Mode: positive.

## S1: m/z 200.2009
ions = [(200.201, 100, "precursor"), (88.076, 17, "C4H10NO+"), (102.091, 11, "C5H12NO+ (loss of C7H14)"), (116.107, 3, "C6H14NO+ (loss of C6H12)"), (130.122, 1, "C7H16NO+ (loss of C5H10)"), (100.076, 1, "C5H10NO+"), (83.086, 1, "C6H11+"), (95.085, 1), (85.101, 1), (97.101, 1)]
ID: [M+H]+ of C12H25NO; probably Dodecanamide, CCCCCCCCCCCC(N)=O or a near isomer. Class: Fatty Acyls. Confidence 0.82. RT = 604 s.
Chance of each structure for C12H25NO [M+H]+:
  Dodecanamide, CCCCCCCCCCCC(N)=O (0.82)
  not listed (0.18)

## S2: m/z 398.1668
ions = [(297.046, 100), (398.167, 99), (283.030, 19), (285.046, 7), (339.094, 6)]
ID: Formula candidates: C19H29ClN3O2S+ (80% of fragment height); C16H32NO6S2+ (76% of fragment height). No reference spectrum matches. RT = 567 s

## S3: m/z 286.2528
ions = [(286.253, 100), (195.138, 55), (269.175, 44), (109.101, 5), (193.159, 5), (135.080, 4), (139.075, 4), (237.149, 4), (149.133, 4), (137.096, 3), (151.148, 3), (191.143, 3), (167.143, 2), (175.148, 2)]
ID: Low-mass fragments fit 151.148 C11H19+, 149.133 C11H17+, 109.101 C8H13+. No confident formula. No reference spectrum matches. RT = 588 s

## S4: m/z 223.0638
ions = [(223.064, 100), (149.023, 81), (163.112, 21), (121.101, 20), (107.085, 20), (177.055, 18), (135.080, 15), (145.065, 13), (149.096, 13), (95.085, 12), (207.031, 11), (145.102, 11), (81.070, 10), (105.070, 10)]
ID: Low-mass fragments fit 135.080 C9H11O+, 107.085 C8H11+, 105.070 C8H9+, 95.085 C7H11+, 81.070 C6H9+. No confident formula. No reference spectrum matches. RT = 597 s

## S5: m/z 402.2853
ions = [(286.201, 100, "C15H28NO4+"), (402.285, 31, "precursor"), (230.139, 11, "C11H20NO4+"), (172.133, 10, "C9H18NO2+"), (158.118, 3), (116.071, 2)]
ID: Ion formula probably C21H40NO6+. Confidence 0.79. RT = 568 s

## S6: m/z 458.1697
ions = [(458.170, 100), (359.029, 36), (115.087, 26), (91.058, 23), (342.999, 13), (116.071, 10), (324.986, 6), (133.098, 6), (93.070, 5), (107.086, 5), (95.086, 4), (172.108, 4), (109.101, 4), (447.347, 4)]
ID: Reads as siloxane background ion. This scan alone may not settle the call. Confidence 0.93. RT = 574 s

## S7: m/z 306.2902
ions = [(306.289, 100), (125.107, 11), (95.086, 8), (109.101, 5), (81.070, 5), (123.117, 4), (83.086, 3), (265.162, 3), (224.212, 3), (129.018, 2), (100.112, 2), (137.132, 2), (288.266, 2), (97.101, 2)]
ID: Formula candidates: C19H36N3+ (74% of fragment height). Under C19H36N3+: fragment formulas: 224.212 C13H26N3+, 137.132 C10H17+, 125.107 C7H13N2+, 123.117 C9H15+, 109.101 C8H13+, 100.112 C6H14N+, 97.101 C7H13+, 95.086 C7H11+, 83.086 C6H11+, 81.070 C6H9+. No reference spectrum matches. RT = 578 s

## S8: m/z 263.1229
ions = [(95.086, 100, "C7H11+"), (263.123, 93, "precursor"), (177.164, 80, "C13H21+ (loss of H3ClOS)"), (81.070, 69, "C6H9+"), (227.147, 66, "C13H23OS+ (loss of HCl)"), (121.101, 61, "C9H13+"), (107.086, 48, "C8H11+"), (109.101, 40, "C8H13+"), (93.070, 38, "C7H9+"), (117.037, 37, "C5H9OS+"), (77.006, 32, "C2H5OS+"), (137.133, 31, "C10H17+"), (135.117, 28, "C10H15+"), (143.062, 22, "C8H12Cl+")]
ID: Ion formula probably C13H24ClOS+. Confidence 0.53. RT = 527 s

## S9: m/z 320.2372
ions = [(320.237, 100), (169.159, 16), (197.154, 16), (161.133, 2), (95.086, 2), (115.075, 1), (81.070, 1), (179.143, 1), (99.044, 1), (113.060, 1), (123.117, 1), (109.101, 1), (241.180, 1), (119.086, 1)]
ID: Low-mass fragments fit 169.159 C11H21O+, 161.133 C12H17+, 123.117 C9H15+, 115.075 C6H11O2+, 113.060 C6H9O2+, 99.044 C5H7O2+, 95.086 C7H11+, 81.070 C6H9+. No confident formula. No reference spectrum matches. RT = 567 s

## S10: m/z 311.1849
ions = [(209.117, 100, "C12H17O3+"), (237.112, 82, "C13H17O4+ (loss of C4H10O)"), (255.123, 16, "C13H19O5+ (loss of C4H8)"), (153.055, 9, "C8H9O3+"), (293.175, 8, "C17H25O4+ (loss of H2O)"), (191.107, 5, "C12H15O2+"), (181.050, 5, "C9H9O4+"), (111.044, 4, "C6H7O2+"), (181.122, 3)]
ID: C17H27O5+; most likely C17H26O5 as [M+H]+. No structure assigned. Confidence 0.83. RT = 555 s

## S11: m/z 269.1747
ions = [(195.138, 100, "C12H19O2+ (loss of C3H6O2)"), (109.101, 51, "C8H13+"), (83.086, 35, "C6H11+"), (137.096, 33, "C9H13O+"), (93.070, 31, "C7H9+"), (95.086, 30, "C7H11+"), (123.117, 29, "C9H15+"), (149.133, 25, "C11H17+"), (81.070, 21, "C6H9+"), (107.086, 19, "C8H11+"), (119.086, 18, "C9H11+"), (77.006, 17), (163.148, 17, "C12H19+"), (135.080, 16, "C9H11O+")]
ID: C15H25O4+; most likely C15H24O4 as [M+H]+. No structure assigned. Confidence 0.87. RT = 589 s

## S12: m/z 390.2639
ions = [(86.097, 100, "C5H12N+"), (373.186, 99), (187.097, 98, "C9H15O4+"), (132.102, 71, "C6H14NO2+"), (226.144, 50, "C12H20NO3+"), (111.044, 49, "C6H7O2+"), (129.055, 23, "C6H9O3+"), (294.206, 23, "C17H28NO3+ (loss of C6H8O)"), (97.065, 21, "C6H9O+"), (93.070, 19, "C7H9+"), (145.101, 19, "C11H13+"), (169.087, 18, "C9H13O3+"), (107.086, 15, "C8H11+"), (101.060, 14, "C5H9O2+")]
ID: C23H36NO4+; most likely C23H35NO4 as [M+H]+. No structure assigned. Confidence 0.85. RT = 545 s

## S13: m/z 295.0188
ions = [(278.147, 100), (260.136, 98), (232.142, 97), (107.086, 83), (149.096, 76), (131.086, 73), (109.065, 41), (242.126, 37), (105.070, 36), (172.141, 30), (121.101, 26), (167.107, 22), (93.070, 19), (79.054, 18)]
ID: Low-mass fragments fit 93.070 C7H9+, 79.054 C6H7+. No confident formula. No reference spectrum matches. RT = 544 s

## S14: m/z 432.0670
ions = [(93.070, 100, "C7H9+"), (415.041, 73, "C18H16BrN4O3+ (loss of NH3)"), (149.060, 43, "C9H9O2+"), (121.065, 43, "C8H9O+"), (223.112, 40), (369.035, 36, "C17H14BrN4O+ (loss of CH5NO2)"), (397.030, 23, "C18H14BrN4O2+ (loss of H2O + NH3)"), (150.068, 18, "C9H10O2+•"), (241.123, 17), (105.070, 17, "C8H9+"), (147.044, 17, "C9H7O2+"), (242.130, 17), (195.117, 9, "C15H15+"), (270.124, 8, "C15H16N3O2+")]
ID: Ion formula probably C18H19BrN5O3+. Confidence 0.65. RT = 570 s

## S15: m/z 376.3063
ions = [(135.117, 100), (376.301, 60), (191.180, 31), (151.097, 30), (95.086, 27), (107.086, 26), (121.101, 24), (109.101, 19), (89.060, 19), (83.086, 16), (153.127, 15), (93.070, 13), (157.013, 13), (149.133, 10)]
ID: Formula candidates: C20H42NO5+ (93% of fragment height). Under C20H42NO5+: assigned ions: 191.180 C14H23+, 153.127 C10H17O+, 151.097 C6H15O4+, 149.133 C11H17+, 135.117 C10H15+, 121.101 C9H13+, 109.101 C8H13+, 107.086 C8H11+, 95.086 C7H11+, 93.070 C7H9+, 83.086 C6H11+. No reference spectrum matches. RT = 581 s

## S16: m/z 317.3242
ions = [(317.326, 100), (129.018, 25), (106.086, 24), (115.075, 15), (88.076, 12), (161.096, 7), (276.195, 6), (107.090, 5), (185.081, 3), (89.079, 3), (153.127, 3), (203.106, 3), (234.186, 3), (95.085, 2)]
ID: Low-mass fragments fit 115.075 C6H11O2+, 106.086 C4H12NO2+, 95.085 C7H11+, 88.076 C4H10NO+. No confident formula. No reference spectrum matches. RT = 591 s

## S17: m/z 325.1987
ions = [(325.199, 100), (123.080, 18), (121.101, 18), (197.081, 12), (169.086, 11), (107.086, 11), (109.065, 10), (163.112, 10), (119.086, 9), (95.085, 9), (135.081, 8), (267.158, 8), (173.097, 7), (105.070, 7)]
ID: Low-mass fragments fit 123.080 C8H11O+, 121.101 C9H13+, 119.086 C9H11+, 109.065 C7H9O+, 107.086 C8H11+, 105.070 C8H9+, 95.085 C7H11+. No confident formula. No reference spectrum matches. RT = 538 s

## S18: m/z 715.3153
ions = [(281.136, 100, "C13H22NaO5+"), (369.152, 93, "C16H26NaO8+"), (207.063, 24, "C9H12NaO4+"), (327.142, 20, "C14H24NaO7+"), (309.131, 10, "C14H22NaO6+")]
ID: Ion formula probably C32H52NaO16+. Class: Carboxylic acids and derivatives. Confidence 0.71. RT = 575 s

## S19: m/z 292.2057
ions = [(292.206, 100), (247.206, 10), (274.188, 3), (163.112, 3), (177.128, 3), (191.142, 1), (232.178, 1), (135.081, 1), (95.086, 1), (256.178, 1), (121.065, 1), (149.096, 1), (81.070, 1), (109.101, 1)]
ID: Low-mass fragments fit 109.101 C8H13+, 95.086 C7H11+, 81.070 C6H9+. No confident formula. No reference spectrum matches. RT = 545 s

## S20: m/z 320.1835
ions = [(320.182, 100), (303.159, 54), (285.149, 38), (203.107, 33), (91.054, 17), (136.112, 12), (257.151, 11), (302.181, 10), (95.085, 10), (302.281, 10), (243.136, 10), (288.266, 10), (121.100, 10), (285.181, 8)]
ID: The ion is C16H27NNaO4+. This scan alone may not settle the call. RT = 533 s

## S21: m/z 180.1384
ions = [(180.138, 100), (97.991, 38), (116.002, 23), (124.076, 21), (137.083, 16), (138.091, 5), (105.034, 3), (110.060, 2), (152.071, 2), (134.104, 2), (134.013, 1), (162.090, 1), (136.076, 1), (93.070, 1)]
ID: The ion is C11H18NO+. RT = 521 s

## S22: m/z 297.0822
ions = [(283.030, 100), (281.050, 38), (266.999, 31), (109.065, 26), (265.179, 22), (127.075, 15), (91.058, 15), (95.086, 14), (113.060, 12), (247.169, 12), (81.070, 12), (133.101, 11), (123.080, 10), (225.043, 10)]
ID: Low-mass fragments fit 95.086 C7H11+, 81.070 C6H9+. No confident formula. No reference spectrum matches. RT = 597 s

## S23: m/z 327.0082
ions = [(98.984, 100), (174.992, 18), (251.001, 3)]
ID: Ion formula probably C9H19Cl3O4P+. Class: Organic phosphoric acids and derivatives. Confidence 0.88. RT = 560 s.
Chance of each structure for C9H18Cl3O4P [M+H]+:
  Tris(1-chloro-2-propyl)phosphate, CC(CCl)OP(=O)(OC(C)CCl)OC(C)CCl (0.30)
  Tris(2-chloropropyl) phosphate, CC(Cl)COP(=O)(OCC(C)Cl)OCC(C)Cl (0.04)
  not listed (0.66)

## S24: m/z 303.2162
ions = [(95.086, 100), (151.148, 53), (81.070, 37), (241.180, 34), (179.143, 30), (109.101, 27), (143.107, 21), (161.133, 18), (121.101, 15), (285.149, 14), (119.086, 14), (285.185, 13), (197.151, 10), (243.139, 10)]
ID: Low-mass fragments fit 161.133 C12H17+, 151.148 C11H19+, 143.107 C8H15O2+, 119.086 C9H11+, 109.101 C8H13+, 95.086 C7H11+, 81.070 C6H9+. Formula candidates: C16H31O5+ (71% of fragment height). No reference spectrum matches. RT = 538 s

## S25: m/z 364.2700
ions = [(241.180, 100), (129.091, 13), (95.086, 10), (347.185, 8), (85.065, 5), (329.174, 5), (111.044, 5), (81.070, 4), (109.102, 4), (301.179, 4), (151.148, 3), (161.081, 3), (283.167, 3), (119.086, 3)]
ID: C18H38NO6+; most likely C18H34O6 as [M+NH4]+. No structure assigned. Much of the strong signal is not assigned to this ion. RT = 532 s

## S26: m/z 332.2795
ions = [(135.117, 100, "C10H15+"), (191.180, 40), (95.086, 38, "C7H11+"), (109.101, 26, "C8H13+"), (107.086, 26, "C8H11+"), (153.128, 24, "C10H17O+"), (121.101, 24, "C9H13+"), (83.086, 15, "C6H11+"), (93.070, 12, "C7H9+"), (149.133, 11, "C11H17+"), (97.065, 11, "C6H9O+"), (209.190, 8), (314.284, 7), (125.096, 6, "C8H13O+")]
ID: C18H38NO4+; most likely C18H34O4 as [M+NH4]+. No structure assigned. Confidence 0.89. RT = 580 s.
Chance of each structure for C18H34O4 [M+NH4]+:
  CC(C)CC(C)(C#CC(C)(CC(C)C)OCCO)OCCO (0.29)
  not listed (0.71)

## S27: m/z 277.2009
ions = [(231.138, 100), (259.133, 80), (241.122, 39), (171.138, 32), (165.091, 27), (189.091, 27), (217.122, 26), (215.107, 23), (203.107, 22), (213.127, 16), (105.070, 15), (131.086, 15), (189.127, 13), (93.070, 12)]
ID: Low-mass fragments fit 171.138 C10H19O2+. No confident formula. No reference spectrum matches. RT = 545 s

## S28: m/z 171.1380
ions = [(171.138, 100, "precursor"), (89.071, 90), (139.112, 29, "C9H15O+ (loss of CH4O)"), (99.081, 27, "C6H11O+ (loss of C4H8O)"), (83.086, 19, "C6H11+ (loss of C4H8O2)"), (88.953, 15), (97.065, 11, "C6H9O+ (loss of C4H10O)"), (83.049, 11, "C5H7O+ (loss of C5H12O)"), (93.070, 9, "C7H9+ (loss of C3H10O2)"), (156.093, 7), (111.117, 6, "C8H15+ (loss of C2H4O2)"), (95.086, 6, "C7H11+ (loss of C3H8O2)"), (81.070, 5, "C6H9+ (loss of C4H10O2)"), (143.086, 5)]
ID: C10H19O2+; most likely C10H18O2 as [M+H]+. No structure assigned. Confidence 0.96. RT = 548 s

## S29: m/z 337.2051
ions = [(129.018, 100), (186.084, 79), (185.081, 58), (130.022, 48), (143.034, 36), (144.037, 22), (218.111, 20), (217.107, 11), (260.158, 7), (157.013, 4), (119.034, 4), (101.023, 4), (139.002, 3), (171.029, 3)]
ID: Ion formula probably C15H30NO7+. What was isolated is the M+1 isotope of that ion. RT = 585 s

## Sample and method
Study organism: Coral reef
Study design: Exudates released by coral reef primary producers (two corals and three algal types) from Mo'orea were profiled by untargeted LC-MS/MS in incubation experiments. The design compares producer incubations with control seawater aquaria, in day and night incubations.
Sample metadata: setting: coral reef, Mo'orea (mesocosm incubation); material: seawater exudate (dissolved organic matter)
Project: IIN - Coral Reef Metabolites Moorea
